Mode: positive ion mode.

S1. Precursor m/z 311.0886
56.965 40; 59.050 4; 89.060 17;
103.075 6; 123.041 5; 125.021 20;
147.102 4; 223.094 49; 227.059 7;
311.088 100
Small ions: 147.102 C7H15O3+, 89.060 C4H9O2+, 59.050 C3H7O+. Often a marker: 89.060 (polyethylene glycol unit); isomers are possible. RT 338 s.

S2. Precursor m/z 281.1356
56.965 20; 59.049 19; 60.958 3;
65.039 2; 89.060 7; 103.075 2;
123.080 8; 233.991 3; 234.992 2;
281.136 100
Small ions: 103.075 C5H11O2+, 89.060 C4H9O2+, 65.039 C5H5+, 59.049 C3H7O+. Often a marker: 89.060 (polyethylene glycol unit); isomers are possible. RT 349 s.

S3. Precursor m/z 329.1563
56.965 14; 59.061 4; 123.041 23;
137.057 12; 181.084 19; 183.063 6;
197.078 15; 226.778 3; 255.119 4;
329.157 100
Small ions: 59.061 C2H7N2+. RT 381 s.

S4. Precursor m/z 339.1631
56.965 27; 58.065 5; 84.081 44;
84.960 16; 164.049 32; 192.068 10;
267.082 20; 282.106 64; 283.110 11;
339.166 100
Ranked ion formulas (unconfirmed): C19H23N4S+ (59% of fragment height). Under C19H23N4S+: assigned ions: 282.106 C16H16N3S+, 84.081 C5H10N+, 58.065 C3H8N+. RT 391 s.

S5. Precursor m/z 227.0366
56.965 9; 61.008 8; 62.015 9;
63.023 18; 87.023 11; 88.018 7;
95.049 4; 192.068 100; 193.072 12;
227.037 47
Ranked ion formulas (unconfirmed): C13H8ClN2+ (74% of fragment height). If right, neutral C13H7ClN2, [M+H]+. Small ions: 63.023 C5H3+. RT 405 s.

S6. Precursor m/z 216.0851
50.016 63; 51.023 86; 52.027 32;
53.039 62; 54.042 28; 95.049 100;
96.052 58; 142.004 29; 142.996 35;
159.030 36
Small ions: 95.049 C6H7O+, 53.039 C4H5+, 51.023 C4H3+. RT 445 s.

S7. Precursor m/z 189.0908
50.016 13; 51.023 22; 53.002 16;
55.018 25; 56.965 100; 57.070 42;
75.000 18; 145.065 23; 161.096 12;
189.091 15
Composition C12H13O2+; not identified further. Confidence 0.91. RT 466 s.
Fragment ions: 50.016 C4H2+•; 51.023 C4H3+; 53.002 C3HO+; 55.018 C3H3O+; 57.070 C4H9+; 145.065 C10H9O+ (C2H4O lost); 161.096 C11H13O+ (CO lost); 189.091 precursor

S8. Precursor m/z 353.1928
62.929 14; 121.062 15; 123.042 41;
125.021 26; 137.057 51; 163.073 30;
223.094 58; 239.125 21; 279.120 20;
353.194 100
C17H30NaO6+; most likely C17H30O6 as [M+Na]+. No structure assigned. Confidence 0.78. RT 489 s.
Fragment ions: 121.062 C6H10NaO+; 123.042 C5H8NaO2+; 125.021 C4H6NaO3+; 137.057 C6H10NaO2+; 163.073 C8H12NaO2+; 223.094 C10H16NaO4+; 239.125 C11H20NaO4+; 279.120 C13H20NaO5+ (C4H10O lost); 353.194 precursor

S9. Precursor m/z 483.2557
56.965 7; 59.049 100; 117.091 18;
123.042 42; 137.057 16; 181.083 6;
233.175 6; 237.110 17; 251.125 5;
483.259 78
Ranked ion formulas (unconfirmed): C23H40NaO9+ (86% of fragment height). If right, neutral C23H40O9, [M+Na]+. Under C23H40NaO9+: main product ions: 251.125 C12H20NaO4+, 237.110 C11H18NaO4+, 233.175 C12H25O4+, 181.083 C8H14NaO3+, 137.057 C6H10NaO2+, 123.042 C5H8NaO2+, 117.091 C6H13O2+, 59.049 C3H7O+. RT 555 s.

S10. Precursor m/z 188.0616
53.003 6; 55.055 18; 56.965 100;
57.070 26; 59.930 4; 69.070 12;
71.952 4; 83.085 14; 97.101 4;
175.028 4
Unassigned. RT 589 s.

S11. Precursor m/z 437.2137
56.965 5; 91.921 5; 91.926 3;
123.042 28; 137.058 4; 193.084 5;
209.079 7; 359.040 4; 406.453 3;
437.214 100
Ranked ion formulas (unconfirmed): C21H34NaO8+ (48% of fragment height). RT 591 s.

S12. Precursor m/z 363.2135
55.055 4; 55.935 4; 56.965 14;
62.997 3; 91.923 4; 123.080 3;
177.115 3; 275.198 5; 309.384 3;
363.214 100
Ion formula probably C19H32NaO5+. Another ion of the same compound would help confirm this. RT 628 s.

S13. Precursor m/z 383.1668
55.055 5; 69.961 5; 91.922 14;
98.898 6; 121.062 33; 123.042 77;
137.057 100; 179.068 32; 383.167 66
Ranked ion formulas (unconfirmed): C17H28NaO8+ (79% of fragment height). Small ions: 55.055 C4H7+. RT 657 s.

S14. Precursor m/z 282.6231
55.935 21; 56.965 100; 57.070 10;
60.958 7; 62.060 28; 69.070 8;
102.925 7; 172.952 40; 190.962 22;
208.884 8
Reads as inorganic or metal-containing ion. Confidence 0.65. RT 720 s.

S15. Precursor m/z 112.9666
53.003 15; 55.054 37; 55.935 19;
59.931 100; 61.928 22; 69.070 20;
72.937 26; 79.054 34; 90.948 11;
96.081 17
Not annotated. RT 730 s.

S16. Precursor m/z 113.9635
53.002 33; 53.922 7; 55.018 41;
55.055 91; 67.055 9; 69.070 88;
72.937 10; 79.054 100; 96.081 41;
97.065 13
No annotation. RT 793 s.

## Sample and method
Species: Homo sapiens
Instrument: Q Exactive
Clinical group: first episode psychosis
Material: plasma
Study: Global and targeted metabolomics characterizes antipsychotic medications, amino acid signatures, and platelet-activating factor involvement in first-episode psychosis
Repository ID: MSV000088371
